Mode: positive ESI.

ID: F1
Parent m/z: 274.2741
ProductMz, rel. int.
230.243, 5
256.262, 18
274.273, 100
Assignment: Tentatively Lauryldiethanolamine, CCCCCCCCCCCCN(CCO)CCO or a related isomer (C16H35NO2, [M+H]+). Estimated probability 0.69. RT = 315 s.
Candidates for C16H35NO2 [M+H]+, with the chance of each: Lauryldiethanolamine, CCCCCCCCCCCCN(CCO)CCO: 69%; something else: 31%
Assigned peaks: 256.262 C16H34NO+ (H2O lost); 274.273 C16H36NO2+ precursor

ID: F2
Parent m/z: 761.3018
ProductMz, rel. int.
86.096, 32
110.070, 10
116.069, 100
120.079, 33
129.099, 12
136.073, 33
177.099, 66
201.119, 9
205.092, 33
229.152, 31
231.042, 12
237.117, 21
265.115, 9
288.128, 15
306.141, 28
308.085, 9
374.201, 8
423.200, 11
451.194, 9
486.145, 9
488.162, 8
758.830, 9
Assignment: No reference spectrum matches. No formula scored well. Fragments with one fitting formula: 86.096 C5H12N+. Often a marker: 86.096 (leucine or isoleucine immonium); isomers are possible. RT = 226 s

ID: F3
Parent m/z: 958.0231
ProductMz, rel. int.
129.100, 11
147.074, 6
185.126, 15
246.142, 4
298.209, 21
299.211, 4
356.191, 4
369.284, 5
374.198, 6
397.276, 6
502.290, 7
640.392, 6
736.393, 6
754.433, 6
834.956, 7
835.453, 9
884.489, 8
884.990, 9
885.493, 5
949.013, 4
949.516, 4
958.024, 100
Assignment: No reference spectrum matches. No formula scored well. RT = 221 s

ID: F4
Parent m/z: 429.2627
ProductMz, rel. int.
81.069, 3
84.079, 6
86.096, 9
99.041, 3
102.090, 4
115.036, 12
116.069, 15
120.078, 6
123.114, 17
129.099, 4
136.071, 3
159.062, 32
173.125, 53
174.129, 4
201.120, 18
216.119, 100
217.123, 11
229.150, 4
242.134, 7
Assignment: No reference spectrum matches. No formula scored well. Fragments with one fitting formula: 86.096 C5H12N+, 84.079 C5H10N+. RT = 205 s

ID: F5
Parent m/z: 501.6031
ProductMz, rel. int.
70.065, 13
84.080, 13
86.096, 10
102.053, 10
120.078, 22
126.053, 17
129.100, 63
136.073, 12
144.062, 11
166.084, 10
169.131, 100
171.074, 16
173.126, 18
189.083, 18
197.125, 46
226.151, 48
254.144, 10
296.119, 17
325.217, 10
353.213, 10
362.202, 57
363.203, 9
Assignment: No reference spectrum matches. No formula scored well. Fragments with one fitting formula: 86.096 C5H12N+, 84.080 C5H10N+, 70.065 C4H8N+. RT = 200 s

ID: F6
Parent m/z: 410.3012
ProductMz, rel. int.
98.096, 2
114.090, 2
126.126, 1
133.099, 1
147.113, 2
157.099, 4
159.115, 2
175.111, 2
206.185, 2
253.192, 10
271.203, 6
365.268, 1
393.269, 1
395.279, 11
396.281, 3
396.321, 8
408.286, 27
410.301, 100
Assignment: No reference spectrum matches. Formula candidates: C22H40N3O4+ (score 0.50, explains 63%). If right, neutral C22H39N3O4, [M+H]+. If C22H40N3O4+: main product ions: 271.203 C14H27N2O3+, 253.192 C14H25N2O2+, 206.185 C9H24N3O2+, 175.111 C12H15O+, 147.113 C6H15N2O2+, 98.096 C6H12N+. RT = 236 s

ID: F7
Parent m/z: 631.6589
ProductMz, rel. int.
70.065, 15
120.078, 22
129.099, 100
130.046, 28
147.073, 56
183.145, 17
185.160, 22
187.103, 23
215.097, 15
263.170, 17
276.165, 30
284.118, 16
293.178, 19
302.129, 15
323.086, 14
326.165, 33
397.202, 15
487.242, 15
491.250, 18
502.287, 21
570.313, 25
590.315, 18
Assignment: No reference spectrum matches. No formula scored well. Fragments with one fitting formula: 70.065 C4H8N+. Often a marker: 70.065 (proline immonium); isomers are possible. RT = 203 s

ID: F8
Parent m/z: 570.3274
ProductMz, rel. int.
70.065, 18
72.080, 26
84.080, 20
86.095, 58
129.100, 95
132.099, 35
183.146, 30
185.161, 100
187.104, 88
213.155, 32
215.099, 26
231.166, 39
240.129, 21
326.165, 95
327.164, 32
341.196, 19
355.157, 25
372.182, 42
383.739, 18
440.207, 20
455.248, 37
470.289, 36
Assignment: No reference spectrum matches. No formula scored well. Fragments with one fitting formula: 86.095 C5H12N+, 84.080 C5H10N+, 72.080 C4H10N+, 70.065 C4H8N+. Often a marker: 86.095 (leucine or isoleucine immonium), 84.080 (lysine or pipecolate immonium), 70.065 (proline immonium); isomers are possible. RT = 225 s

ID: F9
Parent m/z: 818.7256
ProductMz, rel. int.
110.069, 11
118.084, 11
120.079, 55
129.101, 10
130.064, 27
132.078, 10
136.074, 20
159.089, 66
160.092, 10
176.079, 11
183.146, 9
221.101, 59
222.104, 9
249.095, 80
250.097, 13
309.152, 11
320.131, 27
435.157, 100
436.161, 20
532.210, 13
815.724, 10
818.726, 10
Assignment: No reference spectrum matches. No formula scored well. RT = 235 s

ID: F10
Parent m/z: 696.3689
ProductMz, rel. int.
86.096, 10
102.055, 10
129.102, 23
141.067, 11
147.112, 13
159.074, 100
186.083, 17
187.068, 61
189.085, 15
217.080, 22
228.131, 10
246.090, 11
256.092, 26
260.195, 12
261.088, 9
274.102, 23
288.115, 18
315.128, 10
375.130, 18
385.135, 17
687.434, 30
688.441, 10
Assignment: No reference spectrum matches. No formula scored well. Fragments with one fitting formula: 147.112 C6H15N2O2+, 102.055 C4H8NO2+, 86.096 C5H12N+. RT = 271 s

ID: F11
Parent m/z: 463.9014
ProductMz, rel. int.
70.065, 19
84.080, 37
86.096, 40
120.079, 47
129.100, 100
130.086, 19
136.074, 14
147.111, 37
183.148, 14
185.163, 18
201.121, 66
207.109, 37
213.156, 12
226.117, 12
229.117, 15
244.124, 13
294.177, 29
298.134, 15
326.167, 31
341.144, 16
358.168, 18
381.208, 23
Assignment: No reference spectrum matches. No formula scored well. Fragments with one fitting formula: 86.096 C5H12N+, 84.080 C5H10N+, 70.065 C4H8N+. Often a marker: 86.096 (leucine or isoleucine immonium), 84.080 (lysine or pipecolate immonium), 70.065 (proline immonium); isomers are possible. RT = 210 s

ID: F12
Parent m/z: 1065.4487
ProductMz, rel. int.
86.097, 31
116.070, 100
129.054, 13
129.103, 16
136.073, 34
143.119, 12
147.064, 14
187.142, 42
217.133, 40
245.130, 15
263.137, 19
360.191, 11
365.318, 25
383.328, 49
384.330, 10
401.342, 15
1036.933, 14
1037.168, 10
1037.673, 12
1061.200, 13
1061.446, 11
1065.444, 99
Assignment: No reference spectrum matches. No formula scored well. Fragments with one fitting formula: 143.119 C7H15N2O+, 116.070 C5H10NO2+, 86.097 C5H12N+. Often a marker: 86.097 (leucine or isoleucine immonium); isomers are possible. RT = 271 s

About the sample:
Organism: Solanum tuberosum
Acquired on: maXis
Preparation in this study: C18 reversed-phase UHPLC on a Bruker maXis Impact, positive polarity, LC-MS and LC-MS/MS.
Sample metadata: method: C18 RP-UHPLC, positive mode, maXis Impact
Data set: Food potato 2018
Tags: Food, potato
MassIVE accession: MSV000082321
